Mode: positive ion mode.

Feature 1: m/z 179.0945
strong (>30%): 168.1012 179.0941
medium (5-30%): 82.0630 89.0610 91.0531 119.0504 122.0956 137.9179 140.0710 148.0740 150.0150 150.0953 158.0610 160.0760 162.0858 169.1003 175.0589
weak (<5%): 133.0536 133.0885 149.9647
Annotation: Mass differences fit CH2O2 to 133.0885, C2H6O to 133.0536. Low-mass fragments fit 140.0710 C7H10NO2+, 122.0956 C8H12N+. No formula scored well. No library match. Elutes at 122 s.

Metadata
Species: Homo sapiens
Mass spectrometer: maXis
Study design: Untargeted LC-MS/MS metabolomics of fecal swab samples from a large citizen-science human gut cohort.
Clinical group: healthy
Extract: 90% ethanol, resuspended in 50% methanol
Material: feces
Study: AmericanGut3K dataset
MassIVE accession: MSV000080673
